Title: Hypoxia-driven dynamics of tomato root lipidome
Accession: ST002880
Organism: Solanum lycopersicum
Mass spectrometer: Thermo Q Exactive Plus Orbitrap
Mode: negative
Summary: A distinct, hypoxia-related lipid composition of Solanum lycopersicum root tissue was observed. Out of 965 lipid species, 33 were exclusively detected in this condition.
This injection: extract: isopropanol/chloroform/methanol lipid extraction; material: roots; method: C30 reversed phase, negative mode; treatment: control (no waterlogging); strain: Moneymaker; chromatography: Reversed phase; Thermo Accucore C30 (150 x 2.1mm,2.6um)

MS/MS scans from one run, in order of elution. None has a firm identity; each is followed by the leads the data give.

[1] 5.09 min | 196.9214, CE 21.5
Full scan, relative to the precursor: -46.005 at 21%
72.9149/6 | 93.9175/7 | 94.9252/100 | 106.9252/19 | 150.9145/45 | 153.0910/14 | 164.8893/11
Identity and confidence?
Reads as inorganic or metal-containing ion. Estimated probability 0.80.

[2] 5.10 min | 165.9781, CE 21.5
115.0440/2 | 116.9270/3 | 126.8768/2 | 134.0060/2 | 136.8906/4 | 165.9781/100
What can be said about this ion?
Reads as inorganic or metal-containing ion. Estimated probability 0.65.

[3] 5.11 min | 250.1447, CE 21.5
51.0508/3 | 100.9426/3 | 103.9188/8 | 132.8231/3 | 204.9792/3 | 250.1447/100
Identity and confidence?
Reads as inorganic or metal-containing ion. This scan alone may not settle the call. Estimated probability 0.78.

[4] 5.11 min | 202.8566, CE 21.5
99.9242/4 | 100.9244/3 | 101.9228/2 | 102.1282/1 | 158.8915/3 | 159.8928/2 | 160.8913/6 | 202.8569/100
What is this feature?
Reads as inorganic or metal-containing ion. Estimated probability 0.80. The spectrum may be mixed.

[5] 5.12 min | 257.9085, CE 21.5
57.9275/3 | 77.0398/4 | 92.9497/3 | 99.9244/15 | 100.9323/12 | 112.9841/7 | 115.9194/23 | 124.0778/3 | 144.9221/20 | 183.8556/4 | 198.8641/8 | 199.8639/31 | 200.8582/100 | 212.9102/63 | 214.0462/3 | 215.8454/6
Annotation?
Reads as inorganic or metal-containing ion. Estimated probability 0.80.

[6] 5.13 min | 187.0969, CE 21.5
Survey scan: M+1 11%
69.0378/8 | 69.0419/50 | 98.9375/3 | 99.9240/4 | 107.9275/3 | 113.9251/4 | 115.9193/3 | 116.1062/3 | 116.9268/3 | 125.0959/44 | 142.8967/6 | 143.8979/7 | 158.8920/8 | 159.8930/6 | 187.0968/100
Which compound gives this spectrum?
Reads as inorganic or metal-containing ion. This scan alone may not settle the call. Estimated probability 0.78.

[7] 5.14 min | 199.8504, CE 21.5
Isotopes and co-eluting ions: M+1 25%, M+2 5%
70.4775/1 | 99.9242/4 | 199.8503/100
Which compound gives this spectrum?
Reads as inorganic or metal-containing ion. This scan alone may not settle the call. Estimated probability 0.78.

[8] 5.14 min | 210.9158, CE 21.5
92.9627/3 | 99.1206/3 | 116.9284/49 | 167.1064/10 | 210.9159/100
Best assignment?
Reads as inorganic or metal-containing ion. Estimated probability 0.65.
